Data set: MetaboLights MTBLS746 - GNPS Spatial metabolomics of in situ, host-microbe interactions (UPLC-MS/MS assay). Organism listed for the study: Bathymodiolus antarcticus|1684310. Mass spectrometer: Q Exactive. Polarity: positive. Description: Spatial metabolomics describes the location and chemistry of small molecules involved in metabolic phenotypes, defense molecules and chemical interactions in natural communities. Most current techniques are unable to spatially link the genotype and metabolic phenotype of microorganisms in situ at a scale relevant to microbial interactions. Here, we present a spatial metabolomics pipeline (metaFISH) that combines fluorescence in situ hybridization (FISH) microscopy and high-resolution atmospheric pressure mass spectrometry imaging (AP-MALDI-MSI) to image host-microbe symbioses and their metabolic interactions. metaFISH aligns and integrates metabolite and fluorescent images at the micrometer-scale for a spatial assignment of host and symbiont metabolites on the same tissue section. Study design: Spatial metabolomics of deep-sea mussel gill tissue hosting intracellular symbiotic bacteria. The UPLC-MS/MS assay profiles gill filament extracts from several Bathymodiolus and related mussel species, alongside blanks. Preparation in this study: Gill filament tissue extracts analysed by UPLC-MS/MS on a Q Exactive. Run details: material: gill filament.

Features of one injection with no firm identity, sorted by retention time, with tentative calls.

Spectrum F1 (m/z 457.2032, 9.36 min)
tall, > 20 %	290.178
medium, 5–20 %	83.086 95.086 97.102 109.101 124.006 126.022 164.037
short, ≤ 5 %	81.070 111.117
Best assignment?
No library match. Formula: undetermined. Fragments with one fitting formula: 109.101 C8H13+, 97.102 C7H13+, 95.086 C7H11+, 83.086 C6H11+.

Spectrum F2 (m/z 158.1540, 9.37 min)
tall, > 20 %	158.154 [precursor]
medium, 5–20 %	95.050 102.092 [C5H12NO+ (C4H8 lost)] 141.000
short, ≤ 5 %	53.039 [C4H5+ (C5H15NO lost)] 57.071 [C4H9+ (C5H11NO lost)] 77.039 105.045 116.107 [C6H14NO+ (C3H6 lost)]
What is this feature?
Likely formula C9H19NO ([M+H]+, ion C9H20NO+). Confidence 0.73.

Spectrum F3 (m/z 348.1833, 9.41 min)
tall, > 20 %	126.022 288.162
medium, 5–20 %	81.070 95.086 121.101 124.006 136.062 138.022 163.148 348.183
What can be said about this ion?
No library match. Formula candidates: C18H27N3O2P+, score 0.10. Neutral losses: C2H4O2 to 288.162. Fragments with one fitting formula: 136.062 C5H6N5+, 121.101 C9H13+, 95.086 C7H11+, 81.070 C6H9+.

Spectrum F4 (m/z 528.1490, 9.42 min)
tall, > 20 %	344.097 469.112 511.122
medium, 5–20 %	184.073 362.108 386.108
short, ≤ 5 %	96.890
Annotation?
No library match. Formula: undetermined.

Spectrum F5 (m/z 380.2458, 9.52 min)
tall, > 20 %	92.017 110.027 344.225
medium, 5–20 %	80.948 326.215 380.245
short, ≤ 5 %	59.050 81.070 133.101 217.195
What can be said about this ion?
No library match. Formula candidates: C18H38NO5S+, score 0.33. Neutral losses: 2 H2O to 344.225, 3 H2O to 326.215.

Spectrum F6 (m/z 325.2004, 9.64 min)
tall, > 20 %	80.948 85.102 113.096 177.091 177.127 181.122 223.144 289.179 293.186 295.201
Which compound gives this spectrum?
Tentative composition C18H29O5+.

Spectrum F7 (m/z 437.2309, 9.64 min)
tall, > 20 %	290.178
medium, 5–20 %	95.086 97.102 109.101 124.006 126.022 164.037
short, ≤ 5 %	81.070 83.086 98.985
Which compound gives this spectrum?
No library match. Formula: undetermined. Fragments with one fitting formula: 109.101 C8H13+, 97.102 C7H13+, 95.086 C7H11+.

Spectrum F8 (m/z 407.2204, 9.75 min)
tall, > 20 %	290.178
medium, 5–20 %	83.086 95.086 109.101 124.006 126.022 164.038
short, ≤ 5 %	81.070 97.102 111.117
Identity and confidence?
Tentative composition C18H35N2O6S+.
